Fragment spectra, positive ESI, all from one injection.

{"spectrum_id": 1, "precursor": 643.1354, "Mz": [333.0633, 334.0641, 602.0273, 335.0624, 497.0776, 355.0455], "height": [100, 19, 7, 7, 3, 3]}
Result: Ion formula probably C24H28N8NaO8S2+. It comes off at 4.5 min.

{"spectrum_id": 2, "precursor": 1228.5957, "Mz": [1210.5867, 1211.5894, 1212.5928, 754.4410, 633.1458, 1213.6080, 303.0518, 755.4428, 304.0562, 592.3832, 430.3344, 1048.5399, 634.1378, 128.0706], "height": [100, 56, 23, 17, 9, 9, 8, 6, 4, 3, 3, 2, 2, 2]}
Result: C56H94NO28+; most likely C56H93NO28 as [M+H]+. No structure assigned. Likely class: Steroids and steroid derivatives. It comes off at 3.9 min.
Peak assignments: 1210.5867: C56H92NO27+ (loss of H2O)

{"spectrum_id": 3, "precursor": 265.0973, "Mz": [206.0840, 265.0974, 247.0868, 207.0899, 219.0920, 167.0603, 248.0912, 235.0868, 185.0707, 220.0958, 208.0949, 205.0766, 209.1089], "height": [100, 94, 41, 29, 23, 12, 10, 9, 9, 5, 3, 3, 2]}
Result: [M+H]+ of C16H12N2O2, probably Perlolyrine, OCc1ccc(-c2nccc3c2[nH]c2ccccc23)o1. It comes off at 4.0 min.
Possible structures for C16H12N2O2 [M+H]+ (probability): 0.74 Perlolyrine, OCc1ccc(-c2nccc3c2[nH]c2ccccc23)o1; 0.26 something else
Peak assignments: 265.0974: precursor; 247.0868: C16H11N2O+ (loss of H2O); 235.0868: C15H11N2O+ (loss of CH2O); 219.0920: C15H11N2+ (loss of CH2O2); 206.0840: C14H10N2+•; 185.0707: C11H9N2O+ (loss of C5H4O); 167.0603: C11H7N2+ from *c1nccc2c1[nH]c1ccccc12

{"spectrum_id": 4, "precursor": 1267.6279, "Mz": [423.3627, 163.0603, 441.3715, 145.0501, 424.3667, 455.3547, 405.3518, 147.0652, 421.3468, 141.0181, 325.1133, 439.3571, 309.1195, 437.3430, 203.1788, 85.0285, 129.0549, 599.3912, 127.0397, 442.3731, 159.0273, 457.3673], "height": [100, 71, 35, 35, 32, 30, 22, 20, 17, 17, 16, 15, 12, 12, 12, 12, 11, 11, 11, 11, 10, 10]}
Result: Tentatively CC1OC(OC2C(OC3C(OC4CCC5(C)C(CCC6(C)C5CC=C5C7CC(C)(C)CC(OC8OC(CO)C(O)C(O)C8OC8OC(CO)C(O)C(O)C8O)C7(C)CCC56C)C4(C)CO)OC(C(=O)O)C(O)C3O)OC(CO)C(O)C2O)C(O)C(O)C1O or a related isomer (C60H98O28, [M+H]+). Likely class: Prenol lipids. It comes off at 4.5 min.
Peak assignments: 457.3673: C30H49O3+; 439.3571: C30H47O2+; 437.3430: C30H45O2+; 423.3627: C30H47O+; 421.3468: C30H45O+; 405.3518: C30H45+; 325.1133: C12H21O10+; 203.1788: C15H23+; 163.0603: C6H11O5+; 147.0652: C6H11O4+; 145.0501: C6H9O4+; 141.0181: C6H5O4+; 129.0549: C6H9O3+; 127.0397: C6H7O3+; 85.0285: C4H5O2+

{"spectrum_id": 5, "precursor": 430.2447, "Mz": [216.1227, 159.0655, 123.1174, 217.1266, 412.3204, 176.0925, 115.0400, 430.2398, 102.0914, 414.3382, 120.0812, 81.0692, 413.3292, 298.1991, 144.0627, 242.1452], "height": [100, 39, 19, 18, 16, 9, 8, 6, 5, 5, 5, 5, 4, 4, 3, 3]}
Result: [M+H]+ of C21H35NO8, probably COC(=O)CCC(=O)OCCN1C(C)(C)CC(OC(=O)CCC(=O)OC)CC1(C)C. Likely class: Carboxylic acids and derivatives. It comes off at 4.1 min.
Possible structures for C21H35NO8 [M+H]+ (probability): 0.76 COC(=O)CCC(=O)OCCN1C(C)(C)CC(OC(=O)CCC(=O)OC)CC1(C)C; 0.24 something else
Peak assignments: 430.2398: precursor; 216.1227: C10H18NO4+; 176.0925: C7H14NO4+; 159.0655: C7H11O4+ from *CCOC(=O)CCC(=O)OC; 123.1174: C9H15+; 120.0812: C8H10N+; 115.0400: C5H7O3+ from *C(=O)CCC(=O)OC; 102.0914: C5H12NO+; 81.0692: C6H9+

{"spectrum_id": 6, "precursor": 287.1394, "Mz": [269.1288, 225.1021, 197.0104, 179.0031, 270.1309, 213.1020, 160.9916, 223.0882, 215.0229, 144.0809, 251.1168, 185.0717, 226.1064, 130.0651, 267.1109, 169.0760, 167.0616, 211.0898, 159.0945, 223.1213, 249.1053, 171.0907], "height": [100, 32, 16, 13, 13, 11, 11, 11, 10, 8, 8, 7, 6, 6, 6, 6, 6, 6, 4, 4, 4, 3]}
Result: Precursor loses H2O to 269.1288. Ranked ion formulas (unconfirmed): C16H19N2O3+ (score 0.91, explains 40%). The first would be C16H18N2O3 as [M+H]+. If C16H19N2O3+: fragments: 269.1288 C16H17N2O2+, 225.1021 C14H13N2O+, 213.1020 C13H13N2O+, 185.0717 C11H9N2O+, 169.0760 C11H9N2+, 144.0809 C10H10N+, 130.0651 C9H8N+. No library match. It comes off at 3.8 min.

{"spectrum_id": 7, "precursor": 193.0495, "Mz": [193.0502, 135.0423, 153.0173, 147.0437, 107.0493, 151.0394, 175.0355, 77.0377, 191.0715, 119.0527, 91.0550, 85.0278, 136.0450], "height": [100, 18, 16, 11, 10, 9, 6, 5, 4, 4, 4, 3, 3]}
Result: Ion formula probably C10H9O4+. The call may need more than this one scan. It comes off at 4.4 min.

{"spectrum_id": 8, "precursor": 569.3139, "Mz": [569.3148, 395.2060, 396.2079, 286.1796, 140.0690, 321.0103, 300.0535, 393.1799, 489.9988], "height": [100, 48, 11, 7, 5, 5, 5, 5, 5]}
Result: Ion formula probably C24H50NaO13+. This ion alone may not settle the call. It comes off at 3.9 min.

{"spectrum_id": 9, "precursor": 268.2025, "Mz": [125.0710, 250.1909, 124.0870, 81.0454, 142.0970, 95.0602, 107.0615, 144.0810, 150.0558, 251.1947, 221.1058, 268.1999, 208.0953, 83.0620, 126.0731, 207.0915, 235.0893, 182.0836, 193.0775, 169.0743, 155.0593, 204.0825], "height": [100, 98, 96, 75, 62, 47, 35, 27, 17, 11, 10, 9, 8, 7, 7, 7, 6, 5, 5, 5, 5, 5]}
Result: [M+H]+ of C14H25N3O2; best candidate, uncertain: CCCCCCCC(=O)NC(CO)Cc1cnc[nH]1. It comes off at 4.0 min.
Possible structures for C14H25N3O2 [M+H]+ (probability): 0.62 CCCCCCCC(=O)NC(CO)Cc1cnc[nH]1; 0.38 something else
Peak assignments: 268.1999: precursor; 250.1909: C14H24N3O+ (loss of H2O); 144.0810: C10H10N+ (loss of C4H16N2O2); 142.0970: C6H12N3O+ (loss of C8H14O); 125.0710: C6H9N2O+ (loss of C8H17NO); 124.0870: C6H10N3+ (loss of C8H16O2); 95.0602: C5H7N2+ (loss of C9H19NO2); 81.0454: C4H5N2+ (loss of C10H21NO2)

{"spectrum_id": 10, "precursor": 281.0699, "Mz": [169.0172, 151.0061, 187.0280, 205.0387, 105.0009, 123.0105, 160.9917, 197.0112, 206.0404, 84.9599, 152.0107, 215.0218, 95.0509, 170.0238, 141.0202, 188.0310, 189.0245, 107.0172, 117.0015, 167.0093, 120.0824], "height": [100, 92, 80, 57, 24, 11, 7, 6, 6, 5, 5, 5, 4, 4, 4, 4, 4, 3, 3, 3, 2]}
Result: Reads as calcium adduct ion (CaC12H17O5+). It comes off at 3.8 min.

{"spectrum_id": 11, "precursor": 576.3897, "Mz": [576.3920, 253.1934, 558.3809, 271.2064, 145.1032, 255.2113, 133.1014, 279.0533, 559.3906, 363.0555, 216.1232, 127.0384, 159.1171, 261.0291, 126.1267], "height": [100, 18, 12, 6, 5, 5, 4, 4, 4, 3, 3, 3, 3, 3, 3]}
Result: Ion formula probably C33H54NO7+. It comes off at 4.6 min.

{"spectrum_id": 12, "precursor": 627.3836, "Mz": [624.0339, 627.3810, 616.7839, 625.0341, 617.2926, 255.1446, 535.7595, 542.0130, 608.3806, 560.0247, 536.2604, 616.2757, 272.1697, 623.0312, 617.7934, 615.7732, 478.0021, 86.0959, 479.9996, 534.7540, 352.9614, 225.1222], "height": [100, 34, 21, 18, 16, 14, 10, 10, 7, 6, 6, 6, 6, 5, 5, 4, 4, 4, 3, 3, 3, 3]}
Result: Ion formula probably C28H51N8O8+. A better scan would help confirm this. Some main peaks are unassigned, so the spectrum may be mixed. It comes off at 4.0 min.

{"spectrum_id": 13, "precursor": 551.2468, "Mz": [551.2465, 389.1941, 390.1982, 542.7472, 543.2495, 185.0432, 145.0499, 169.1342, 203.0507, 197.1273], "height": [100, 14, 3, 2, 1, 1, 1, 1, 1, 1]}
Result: Precursor loses C6H10O5 to 389.1941. Low-mass fragments fit 145.0499 C6H9O4+. No formula scored well. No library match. It comes off at 4.0 min.

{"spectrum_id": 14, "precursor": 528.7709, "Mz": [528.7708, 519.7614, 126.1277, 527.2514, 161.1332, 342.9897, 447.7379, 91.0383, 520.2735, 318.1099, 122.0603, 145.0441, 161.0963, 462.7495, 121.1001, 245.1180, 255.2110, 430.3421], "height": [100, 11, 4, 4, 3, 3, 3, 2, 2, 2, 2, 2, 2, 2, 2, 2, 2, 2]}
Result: Low-mass fragments fit 126.1277 C8H16N+, 122.0603 C7H8NO+. No formula scored well. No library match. It comes off at 4.2 min.

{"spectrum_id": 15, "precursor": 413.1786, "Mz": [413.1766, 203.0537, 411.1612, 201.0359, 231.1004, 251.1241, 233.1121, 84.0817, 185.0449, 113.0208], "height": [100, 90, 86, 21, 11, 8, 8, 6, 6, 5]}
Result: C18H30NaO9+; most likely C18H30O9 as [M+Na]+. No structure assigned. It comes off at 3.5 min.

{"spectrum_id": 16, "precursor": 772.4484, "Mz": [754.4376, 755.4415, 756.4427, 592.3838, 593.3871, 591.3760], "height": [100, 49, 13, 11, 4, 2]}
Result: C39H66NO14+; most likely C39H65NO14 as [M+H]+. No structure assigned. It comes off at 3.9 min.
Peak assignments: 754.4376: C39H64NO13+ (loss of H2O); 592.3838: C33H54NO8+ (loss of C6H12O6)

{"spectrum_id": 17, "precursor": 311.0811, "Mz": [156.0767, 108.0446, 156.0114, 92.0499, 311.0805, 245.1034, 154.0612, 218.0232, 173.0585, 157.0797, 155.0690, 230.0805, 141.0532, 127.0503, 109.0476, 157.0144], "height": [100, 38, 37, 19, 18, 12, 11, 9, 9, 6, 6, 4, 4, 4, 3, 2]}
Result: [M+H]+ of C12H14N4O4S, probably Sulfadimethoxine, COc1cc(NS(=O)(=O)c2ccc(N)cc2)nc(OC)n1. Likely class: Benzene and substituted derivatives. It comes off at 4.5 min.
Possible structures for C12H14N4O4S [M+H]+ (probability): 0.79 Sulfadimethoxine, COc1cc(NS(=O)(=O)c2ccc(N)cc2)nc(OC)n1; 0.09 sulphamoprine, COc1cc(OC)nc(NS(=O)(=O)c2ccc(N)cc2)n1; 0.05 Sulfadoxine, COc1ncnc(NS(=O)(=O)c2ccc(N)cc2)c1OC; 0.07 something else
Peak assignments: 311.0805: precursor; 245.1034: C12H13N4O2+ (loss of H2O2S); 218.0232: C6H8N3O4S+ from *S(=O)(=O)Nc1cc(OC)nc(OC)n1; 156.0767: C6H10N3O2+ from *Nc1cc(OC)nc(OC)n1; 156.0114: C6H6NO2S+ from *S(=O)(=O)c1ccc(N)cc1; 154.0612: C6H8N3O2+ from *Nc1cc(OC)nc(OC)n1; 108.0446: C6H6NO+; 92.0499: C6H6N+ from *c1ccc(N)cc1

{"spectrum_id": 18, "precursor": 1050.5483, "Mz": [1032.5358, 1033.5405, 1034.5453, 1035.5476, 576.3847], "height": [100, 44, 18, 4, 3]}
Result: C50H84NO22+; most likely C50H83NO22 as [M+H]+. No structure assigned. Likely class: Steroids and steroid derivatives. A better scan would help confirm this. It comes off at 4.1 min.
Possible structures for C50H83NO22 [M+H]+ (probability): 0.16 Lycoperoside H, CC1CNC2C(C)C3C(CC4C5CCC6CC(OC7OC(CO)C(OC8OC(CO)C(O)C(OC9OCC(O)C(O)C9O)C8OC8OC(CO)C(O)C(O)C8O)C(O)C7O)CCC6(C)C5CCC43C)OC2(O)C1; 0.13 CC1CNC2(OC3CC4C5CCC6CC(OC7OC(CO)C(OC8OC(CO)C(O)C(OC9OCC(O)C(O)C9O)C8OC8OC(CO)C(O)C(O)C8O)C(O)C7O)CCC6(C)C5CCC4(C)C3C2C)C(O)C1 (in silico); 0.71 something else
Peak assignments: 1032.5358: C50H82NO21+ (loss of H2O)

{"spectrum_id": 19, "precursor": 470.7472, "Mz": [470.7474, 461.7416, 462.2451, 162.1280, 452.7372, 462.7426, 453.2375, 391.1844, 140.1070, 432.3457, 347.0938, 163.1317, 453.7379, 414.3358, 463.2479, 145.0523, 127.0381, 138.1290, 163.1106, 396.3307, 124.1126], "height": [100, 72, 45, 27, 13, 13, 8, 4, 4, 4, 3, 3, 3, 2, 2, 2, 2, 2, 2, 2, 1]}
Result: Precursor loses H2O to 452.7372. Low-mass fragments fit 162.1280 C11H16N+, 140.1070 C8H14NO+. No formula scored well. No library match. It comes off at 4.2 min.

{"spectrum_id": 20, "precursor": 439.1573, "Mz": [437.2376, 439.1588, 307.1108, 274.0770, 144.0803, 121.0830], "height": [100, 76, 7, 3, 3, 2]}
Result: Ion formula probably C19H28NaO10+. This ion alone may not settle the call. Some main peaks are unassigned, so the spectrum may be mixed. It comes off at 3.6 min.

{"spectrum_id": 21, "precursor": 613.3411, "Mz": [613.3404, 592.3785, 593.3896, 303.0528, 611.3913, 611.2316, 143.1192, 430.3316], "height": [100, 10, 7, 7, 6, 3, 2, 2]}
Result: Ion formula probably C26H54NaO14+. This ion alone may not settle the call. It comes off at 4.0 min.

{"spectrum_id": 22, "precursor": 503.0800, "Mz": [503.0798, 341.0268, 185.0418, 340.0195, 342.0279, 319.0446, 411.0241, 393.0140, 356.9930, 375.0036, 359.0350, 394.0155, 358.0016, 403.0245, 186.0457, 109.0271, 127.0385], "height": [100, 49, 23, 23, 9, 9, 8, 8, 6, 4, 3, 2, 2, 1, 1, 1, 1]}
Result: Likely Myricetin-3-O-galactoside, O=c1c(OC2OC(CO)C(O)C(O)C2O)c(-c2cc(O)c(O)c(O)c2)oc2cc(O)cc(O)c12 or a close isomer (C21H20O13, [M+Na]+). Likely class: Flavonoids. It comes off at 3.7 min.
Peak assignments: 503.0798: precursor; 341.0268: C15H10NaO8+ (loss of C6H10O5); 340.0195: C15H9NaO8+•; 319.0446: C15H11O8+ (loss of C6H9NaO5); 185.0418: C6H10NaO5+

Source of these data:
Source given for the study: food metagenome
Acquired on: maXis
Study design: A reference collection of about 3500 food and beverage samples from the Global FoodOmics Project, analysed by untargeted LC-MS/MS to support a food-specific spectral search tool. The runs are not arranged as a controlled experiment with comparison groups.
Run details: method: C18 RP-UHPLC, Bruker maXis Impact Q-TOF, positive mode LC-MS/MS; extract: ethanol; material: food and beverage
Study: Global Foodomics dataset 3500
